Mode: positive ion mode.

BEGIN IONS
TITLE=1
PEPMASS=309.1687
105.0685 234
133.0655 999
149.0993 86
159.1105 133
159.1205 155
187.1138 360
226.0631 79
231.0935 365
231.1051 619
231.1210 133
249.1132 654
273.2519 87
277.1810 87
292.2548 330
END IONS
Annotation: Tentative composition C17H25O5+. This scan alone may not settle the call. RT 73 s.

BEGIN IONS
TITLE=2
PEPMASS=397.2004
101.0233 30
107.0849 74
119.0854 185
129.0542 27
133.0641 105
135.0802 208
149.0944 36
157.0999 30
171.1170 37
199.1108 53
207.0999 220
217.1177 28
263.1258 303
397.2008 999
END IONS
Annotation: Tentative composition C24H29O5+. RT 68 s.
Candidates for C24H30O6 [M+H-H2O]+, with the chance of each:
- Dimethyldibenzylidene sorbitol, Cc1ccc(C2OC3COC(c4ccc(C)c(C)c4)OC3C(C(O)CO)O2)cc1C 10%
- Cc1cc(C)cc(C2OC3COC(c4cc(C)cc(C)c4)OC3C(C(O)CO)O2)c1 3%
- other 87%
Peak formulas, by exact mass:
- 397.2008 C24H29O5+ precursor
- 199.1108 C14H15O+
- 171.1170 C13H15+
- 135.0802 C9H11O+
- 133.0641 C9H9O+
- 129.0542 C6H9O3+
- 119.0854 C9H11+
- 107.0849 C8H11+
- 101.0233 C4H5O3+

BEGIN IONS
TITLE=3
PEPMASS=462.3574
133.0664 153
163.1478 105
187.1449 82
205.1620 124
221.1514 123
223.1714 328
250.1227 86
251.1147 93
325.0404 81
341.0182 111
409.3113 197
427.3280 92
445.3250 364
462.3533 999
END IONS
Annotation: Fragments with one fitting formula: 163.1478 C12H19+. RT 74 s.

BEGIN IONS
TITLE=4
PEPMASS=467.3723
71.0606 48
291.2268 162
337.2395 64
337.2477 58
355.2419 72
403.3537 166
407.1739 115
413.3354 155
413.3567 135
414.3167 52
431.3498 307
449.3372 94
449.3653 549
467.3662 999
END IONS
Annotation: Mass differences fit 2 H2O to 431.3498. Fragments with one fitting formula: 71.0606 C3H7N2+. RT 69 s.

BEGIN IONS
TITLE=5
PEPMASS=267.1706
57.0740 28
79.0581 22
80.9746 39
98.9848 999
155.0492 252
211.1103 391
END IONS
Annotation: Candidate ion formulas, none certain: C12H28O4P+ (67% of fragment height). RT 71 s.

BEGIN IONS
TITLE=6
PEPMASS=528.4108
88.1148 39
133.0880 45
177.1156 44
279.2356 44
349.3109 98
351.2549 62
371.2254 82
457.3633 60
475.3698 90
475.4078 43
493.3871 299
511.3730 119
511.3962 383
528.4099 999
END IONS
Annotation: Tentative composition C26H58NO9+. This scan alone may not settle the call. RT 70 s.

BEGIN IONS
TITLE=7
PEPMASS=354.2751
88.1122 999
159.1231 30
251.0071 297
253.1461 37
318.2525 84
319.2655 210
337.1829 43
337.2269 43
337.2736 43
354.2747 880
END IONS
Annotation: Fragments with one fitting formula: 88.1122 C5H14N+. Candidate ion formulas, none certain: C19H36N3O3+ (46% of fragment height). RT 68 s.

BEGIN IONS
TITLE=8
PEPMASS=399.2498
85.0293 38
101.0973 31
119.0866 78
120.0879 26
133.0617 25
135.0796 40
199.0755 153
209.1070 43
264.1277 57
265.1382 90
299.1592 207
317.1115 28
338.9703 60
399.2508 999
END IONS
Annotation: Composition C18H40O7P+; not identified further. This scan alone may not settle the call. RT 69 s.

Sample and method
Sample metadata: run type: pooled QC
Study: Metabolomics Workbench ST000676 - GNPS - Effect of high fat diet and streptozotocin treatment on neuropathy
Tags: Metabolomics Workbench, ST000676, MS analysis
